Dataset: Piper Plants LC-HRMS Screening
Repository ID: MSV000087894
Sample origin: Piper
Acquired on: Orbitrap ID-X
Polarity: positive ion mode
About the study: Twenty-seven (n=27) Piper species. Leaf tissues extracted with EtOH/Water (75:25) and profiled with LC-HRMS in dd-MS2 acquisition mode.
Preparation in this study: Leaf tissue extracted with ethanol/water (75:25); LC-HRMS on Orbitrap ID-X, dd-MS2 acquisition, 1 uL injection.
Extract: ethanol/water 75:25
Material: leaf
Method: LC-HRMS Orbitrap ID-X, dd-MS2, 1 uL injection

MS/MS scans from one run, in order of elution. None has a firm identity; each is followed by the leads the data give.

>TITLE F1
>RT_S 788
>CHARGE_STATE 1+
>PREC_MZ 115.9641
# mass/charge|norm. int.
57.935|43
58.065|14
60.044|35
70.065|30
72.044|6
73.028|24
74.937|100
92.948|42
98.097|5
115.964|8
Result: Likely nickel adduct ion: NiC2H4NO+. (p = 0.86)

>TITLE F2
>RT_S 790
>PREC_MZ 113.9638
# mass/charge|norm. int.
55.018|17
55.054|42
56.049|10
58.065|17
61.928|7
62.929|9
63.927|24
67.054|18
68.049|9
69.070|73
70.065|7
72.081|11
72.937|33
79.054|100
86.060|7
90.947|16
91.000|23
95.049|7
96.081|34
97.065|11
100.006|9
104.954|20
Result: Unknown.

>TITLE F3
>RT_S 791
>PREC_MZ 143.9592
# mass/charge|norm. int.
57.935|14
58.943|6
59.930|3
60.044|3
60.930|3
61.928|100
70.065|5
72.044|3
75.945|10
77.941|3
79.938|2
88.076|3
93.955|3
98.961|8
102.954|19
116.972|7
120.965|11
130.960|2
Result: Reads as inorganic or metal-containing ion. (p = 0.80)

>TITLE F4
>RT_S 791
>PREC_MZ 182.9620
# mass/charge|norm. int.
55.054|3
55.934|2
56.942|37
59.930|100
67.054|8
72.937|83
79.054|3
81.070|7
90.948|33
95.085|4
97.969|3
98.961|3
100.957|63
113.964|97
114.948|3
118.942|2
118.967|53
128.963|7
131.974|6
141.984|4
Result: Reads as inorganic or metal-containing ion. (p = 0.80)

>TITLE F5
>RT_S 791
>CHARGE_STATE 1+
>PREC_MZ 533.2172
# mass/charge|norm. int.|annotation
123.044|14|C7H7O2+
131.049|13|C9H7O+
145.065|9|C10H9O+
147.044|16|C9H7O2+
149.060|30|C9H9O2+
157.101|10|C12H13+
161.060|100|C10H9O2+
162.068|13|C10H10O2+•
175.076|8|C11H11O2+
185.096|21|C13H13O+
199.075|63|C13H11O2+
201.091|16|C13H13O2+
221.096|8|C16H13O+
225.091|12|C15H13O2+
237.091|9|C16H13O2+
239.107|10|C16H15O2+
245.117|44|C15H17O3+
249.091|10|C17H13O2+
253.086|13|C16H13O3+
265.086|12|C17H13O3+
267.101|15|C17H15O3+
323.127|16|C20H19O4+
Result: Best ion formula, uncertain: C31H33O8+. (p = 0.81)

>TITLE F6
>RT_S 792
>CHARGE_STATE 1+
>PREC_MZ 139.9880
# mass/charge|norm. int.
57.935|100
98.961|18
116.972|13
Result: Reads as inorganic or metal-containing ion. (p = 0.80)

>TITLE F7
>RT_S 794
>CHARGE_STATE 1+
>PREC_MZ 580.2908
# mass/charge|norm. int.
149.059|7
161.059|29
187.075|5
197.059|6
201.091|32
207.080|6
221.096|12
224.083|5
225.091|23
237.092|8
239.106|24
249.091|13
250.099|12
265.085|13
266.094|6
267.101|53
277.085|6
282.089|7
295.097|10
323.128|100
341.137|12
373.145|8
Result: Ranked ion formulas (unconfirmed): C33H42NO8+ 0.75. Top candidate: [M+H]+ of C33H41NO8. Assuming C33H42NO8+: fragments: 341.137 C20H21O5+, 323.128 C20H19O4+, 295.097 C18H15O4+, 277.085 C18H13O3+, 267.101 C17H15O3+, 265.085 C17H13O3+, 249.091 C17H13O2+, 239.106 C16H15O2+, 237.092 C16H13O2+, 225.091 C15H13O2+, 221.096 C16H13O+, 207.080 C15H11O+, 201.091 C13H13O2+, 197.059 C13H9O2+, 187.075 C12H11O2+, 161.059 C10H9O2+, 149.059 C9H9O2+.

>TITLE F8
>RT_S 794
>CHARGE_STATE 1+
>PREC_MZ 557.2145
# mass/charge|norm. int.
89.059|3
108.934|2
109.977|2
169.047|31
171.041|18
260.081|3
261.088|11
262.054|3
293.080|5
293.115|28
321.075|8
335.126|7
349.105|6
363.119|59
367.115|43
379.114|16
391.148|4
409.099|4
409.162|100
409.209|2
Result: No annotation.

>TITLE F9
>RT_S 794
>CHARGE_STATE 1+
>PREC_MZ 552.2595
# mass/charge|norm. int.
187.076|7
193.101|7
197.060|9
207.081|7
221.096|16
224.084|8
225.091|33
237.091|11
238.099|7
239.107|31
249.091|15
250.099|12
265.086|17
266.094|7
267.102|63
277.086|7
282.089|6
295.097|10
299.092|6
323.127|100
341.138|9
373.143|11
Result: Ranked ion formulas (unconfirmed): C31H38NO8+ 0.83. Top candidate: [M+H]+ of C31H37NO8. Assuming C31H38NO8+: fragments: 373.143 C24H21O4+, 341.138 C20H21O5+, 323.127 C20H19O4+, 299.092 C17H15O5+, 295.097 C18H15O4+, 277.086 C18H13O3+, 267.102 C17H15O3+, 265.086 C17H13O3+, 249.091 C17H13O2+, 239.107 C16H15O2+, 237.091 C16H13O2+, 225.091 C15H13O2+, 221.096 C16H13O+, 207.081 C15H11O+, 197.060 C13H9O2+, 193.101 C15H13+, 187.076 C12H11O2+.

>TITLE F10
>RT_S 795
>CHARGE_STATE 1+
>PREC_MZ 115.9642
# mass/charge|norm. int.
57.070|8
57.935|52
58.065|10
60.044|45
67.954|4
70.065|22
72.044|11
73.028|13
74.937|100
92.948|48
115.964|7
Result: Likely nickel adduct ion: NiC2H4NO+. (p = 0.86)

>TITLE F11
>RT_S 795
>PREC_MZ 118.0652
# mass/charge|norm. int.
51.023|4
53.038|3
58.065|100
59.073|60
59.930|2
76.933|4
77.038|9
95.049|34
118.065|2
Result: The ion is C8H8N+.

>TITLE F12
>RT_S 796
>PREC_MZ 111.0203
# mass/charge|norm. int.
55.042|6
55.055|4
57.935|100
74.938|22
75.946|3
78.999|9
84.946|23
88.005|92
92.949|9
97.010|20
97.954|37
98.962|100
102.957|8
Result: Reads as inorganic or metal-containing ion. (p = 0.80)

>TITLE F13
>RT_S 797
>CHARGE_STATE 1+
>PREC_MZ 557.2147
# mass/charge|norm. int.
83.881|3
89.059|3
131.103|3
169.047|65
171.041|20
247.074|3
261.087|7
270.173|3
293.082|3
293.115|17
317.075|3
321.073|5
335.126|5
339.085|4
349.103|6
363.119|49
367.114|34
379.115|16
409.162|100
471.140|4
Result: Not annotated.

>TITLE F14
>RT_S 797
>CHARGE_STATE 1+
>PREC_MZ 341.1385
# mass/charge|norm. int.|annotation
154.123|30|
169.065|14|C12H9O+
178.078|28|C14H10+•
179.086|43|C14H11+
193.101|100|C15H13+
197.060|51|C13H9O2+
198.067|60|C13H10O2+•
203.086|28|C16H11+
206.073|15|C15H10O+•
207.080|39|C15H11O+
211.112|25|C15H15O+
221.096|80|C16H13O+
225.091|31|C15H13O2+
226.062|16|C14H10O3+•
237.055|16|
239.107|33|C16H15O2+
249.092|20|C17H13O2+ (C3H8O3 lost)
250.099|19|C17H14O2+•
253.049|15|C15H9O4+ (C5H12O lost)
254.057|37|C15H10O4+•
267.102|14|C17H15O3+ (C3H6O2 lost)
295.097|22|
Result: C20H21O5+; most likely C20H20O5 as [M+H]+. No structure assigned. (p = 0.82)

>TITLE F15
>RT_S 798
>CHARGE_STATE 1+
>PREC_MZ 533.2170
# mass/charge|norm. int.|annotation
123.044|13|C7H7O2+
131.049|13|C9H7O+
145.065|10|C10H9O+
147.044|15|C9H7O2+
149.060|31|C9H9O2+
157.101|10|C12H13+
161.060|100|C10H9O2+
162.068|11|C10H10O2+•
175.076|9|C11H11O2+
177.055|48|C10H9O3+
185.096|18|C13H13O+
197.060|10|C13H9O2+
199.075|56|C13H11O2+
201.091|27|C13H13O2+
205.086|17|C12H13O3+
225.091|14|C15H13O2+
237.091|11|C16H13O2+
245.117|46|C15H17O3+
253.086|11|C16H13O3+
265.086|12|C17H13O3+
267.102|10|C17H15O3+
323.128|14|C20H19O4+
Result: Best ion formula, uncertain: C31H33O8+. (p = 0.81)

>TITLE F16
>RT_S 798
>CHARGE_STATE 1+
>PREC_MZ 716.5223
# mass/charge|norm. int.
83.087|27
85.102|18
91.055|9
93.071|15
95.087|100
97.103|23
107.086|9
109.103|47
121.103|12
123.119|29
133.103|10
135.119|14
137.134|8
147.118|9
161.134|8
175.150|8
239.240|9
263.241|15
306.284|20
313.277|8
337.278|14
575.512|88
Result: The ion is C39H75NO8P+.

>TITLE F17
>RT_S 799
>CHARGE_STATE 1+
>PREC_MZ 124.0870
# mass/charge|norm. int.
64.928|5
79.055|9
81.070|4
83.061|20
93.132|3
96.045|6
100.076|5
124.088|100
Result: Small ions: 83.061 C4H7N2+, 81.070 C6H9+, 79.055 C6H7+. Ranked ion formulas (unconfirmed): C6H10N3+ 0.35.

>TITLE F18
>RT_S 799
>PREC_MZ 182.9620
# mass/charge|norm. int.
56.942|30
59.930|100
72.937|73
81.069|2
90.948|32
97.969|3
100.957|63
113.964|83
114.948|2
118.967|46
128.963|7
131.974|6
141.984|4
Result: Reads as inorganic or metal-containing ion. (p = 0.80)

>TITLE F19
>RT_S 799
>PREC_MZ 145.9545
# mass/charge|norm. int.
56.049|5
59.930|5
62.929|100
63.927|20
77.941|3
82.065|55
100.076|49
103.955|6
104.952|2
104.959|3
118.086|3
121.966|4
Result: Unassigned.

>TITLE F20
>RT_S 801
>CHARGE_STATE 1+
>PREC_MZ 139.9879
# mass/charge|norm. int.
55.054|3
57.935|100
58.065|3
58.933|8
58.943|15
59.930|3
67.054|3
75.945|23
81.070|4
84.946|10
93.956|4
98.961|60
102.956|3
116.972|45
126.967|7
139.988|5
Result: Reads as inorganic or metal-containing ion. (p = 0.80)

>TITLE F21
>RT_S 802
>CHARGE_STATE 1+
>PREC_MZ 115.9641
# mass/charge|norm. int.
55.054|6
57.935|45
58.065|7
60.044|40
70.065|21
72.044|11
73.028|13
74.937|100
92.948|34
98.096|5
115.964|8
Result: Likely nickel adduct ion: NiC2H4NO+. (p = 0.86)

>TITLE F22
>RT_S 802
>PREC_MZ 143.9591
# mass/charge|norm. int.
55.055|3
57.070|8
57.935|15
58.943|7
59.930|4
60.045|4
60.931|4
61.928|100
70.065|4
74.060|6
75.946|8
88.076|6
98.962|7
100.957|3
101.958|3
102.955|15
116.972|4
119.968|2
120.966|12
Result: Reads as inorganic or metal-containing ion. (p = 0.80)
